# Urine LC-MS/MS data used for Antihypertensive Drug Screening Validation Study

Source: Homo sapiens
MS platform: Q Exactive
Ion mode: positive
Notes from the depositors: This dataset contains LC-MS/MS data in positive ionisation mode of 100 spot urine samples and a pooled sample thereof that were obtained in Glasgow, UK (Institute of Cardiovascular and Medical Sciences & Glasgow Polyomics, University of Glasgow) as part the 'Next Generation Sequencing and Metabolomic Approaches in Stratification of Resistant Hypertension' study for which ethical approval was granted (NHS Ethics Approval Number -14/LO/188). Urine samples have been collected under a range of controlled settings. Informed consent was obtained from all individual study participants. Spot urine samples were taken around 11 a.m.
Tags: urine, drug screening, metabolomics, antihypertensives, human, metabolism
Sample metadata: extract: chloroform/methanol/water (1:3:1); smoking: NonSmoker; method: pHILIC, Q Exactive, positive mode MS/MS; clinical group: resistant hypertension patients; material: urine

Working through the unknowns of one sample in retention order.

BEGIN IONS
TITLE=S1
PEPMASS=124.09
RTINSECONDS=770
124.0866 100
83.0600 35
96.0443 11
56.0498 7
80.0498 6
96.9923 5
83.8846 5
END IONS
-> Unassigned.

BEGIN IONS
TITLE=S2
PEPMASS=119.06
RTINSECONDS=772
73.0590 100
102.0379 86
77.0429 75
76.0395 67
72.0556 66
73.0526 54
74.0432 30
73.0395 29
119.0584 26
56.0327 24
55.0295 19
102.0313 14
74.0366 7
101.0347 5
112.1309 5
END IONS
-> By mass alone: 55.0295 C2H3N2+.

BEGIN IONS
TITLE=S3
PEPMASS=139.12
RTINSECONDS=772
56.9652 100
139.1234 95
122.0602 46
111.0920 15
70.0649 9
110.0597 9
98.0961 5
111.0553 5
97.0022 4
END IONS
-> Not annotated.

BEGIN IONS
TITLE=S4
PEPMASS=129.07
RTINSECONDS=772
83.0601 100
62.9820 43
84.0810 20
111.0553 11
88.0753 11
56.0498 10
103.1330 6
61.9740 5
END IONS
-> Not annotated.

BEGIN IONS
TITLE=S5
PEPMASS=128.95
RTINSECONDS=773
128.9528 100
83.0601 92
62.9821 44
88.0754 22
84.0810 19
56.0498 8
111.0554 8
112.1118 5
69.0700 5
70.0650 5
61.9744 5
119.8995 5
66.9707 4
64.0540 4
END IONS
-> Unknown.

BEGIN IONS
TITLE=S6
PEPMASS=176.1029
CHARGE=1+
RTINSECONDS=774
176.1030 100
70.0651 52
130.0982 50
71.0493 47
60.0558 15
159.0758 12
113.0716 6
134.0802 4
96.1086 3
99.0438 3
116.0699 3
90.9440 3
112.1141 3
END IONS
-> By mass alone: 99.0438 C5H7O2+, 71.0493 C4H7O+, 70.0651 C4H8N+. Possible markers: 70.0651 (proline immonium).

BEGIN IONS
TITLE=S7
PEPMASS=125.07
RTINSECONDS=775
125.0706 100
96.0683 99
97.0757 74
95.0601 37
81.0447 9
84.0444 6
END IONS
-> By mass alone: 97.0757 C5H9N2+, 95.0601 C5H7N2+, 84.0444 C4H6NO+, 81.0447 C4H5N2+.

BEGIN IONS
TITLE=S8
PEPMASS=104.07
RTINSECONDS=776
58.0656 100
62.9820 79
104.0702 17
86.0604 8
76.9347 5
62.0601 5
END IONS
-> By mass alone: 86.0604 C4H8NO+.

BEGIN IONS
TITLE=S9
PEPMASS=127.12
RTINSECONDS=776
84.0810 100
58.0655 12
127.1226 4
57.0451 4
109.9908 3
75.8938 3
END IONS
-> Unknown.

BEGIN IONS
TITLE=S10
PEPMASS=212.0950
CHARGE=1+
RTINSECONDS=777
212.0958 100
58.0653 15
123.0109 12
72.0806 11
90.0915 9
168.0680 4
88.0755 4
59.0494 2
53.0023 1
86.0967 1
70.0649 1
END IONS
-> By mass alone: 90.0915 C4H12NO+, 88.0755 C4H10NO+, 72.0806 C4H10N+, 59.0494 C3H7O+, 58.0653 C3H8N+.

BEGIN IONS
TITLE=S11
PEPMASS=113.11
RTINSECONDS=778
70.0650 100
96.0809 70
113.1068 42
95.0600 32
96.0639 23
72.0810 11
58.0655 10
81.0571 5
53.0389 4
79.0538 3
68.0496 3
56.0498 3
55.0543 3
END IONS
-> Unassigned.

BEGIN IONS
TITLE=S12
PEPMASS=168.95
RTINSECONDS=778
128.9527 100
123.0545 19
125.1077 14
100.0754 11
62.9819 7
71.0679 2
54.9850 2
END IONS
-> Not annotated.

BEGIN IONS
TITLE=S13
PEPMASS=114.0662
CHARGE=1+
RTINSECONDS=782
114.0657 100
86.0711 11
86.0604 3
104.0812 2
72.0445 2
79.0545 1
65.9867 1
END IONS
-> By mass alone: 86.0711 C3H8N3+, 86.0604 C4H8NO+, 72.0445 C3H6NO+.

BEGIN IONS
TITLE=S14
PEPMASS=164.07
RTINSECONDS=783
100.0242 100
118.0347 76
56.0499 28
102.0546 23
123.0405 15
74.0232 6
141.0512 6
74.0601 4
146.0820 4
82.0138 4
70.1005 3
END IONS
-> By mass alone: 56.0499 C3H6N+.

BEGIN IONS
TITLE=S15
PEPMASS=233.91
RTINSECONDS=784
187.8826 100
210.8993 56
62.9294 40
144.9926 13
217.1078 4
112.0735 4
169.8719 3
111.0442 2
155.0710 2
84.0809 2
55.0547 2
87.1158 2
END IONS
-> Likely inorganic or metal-containing ion.
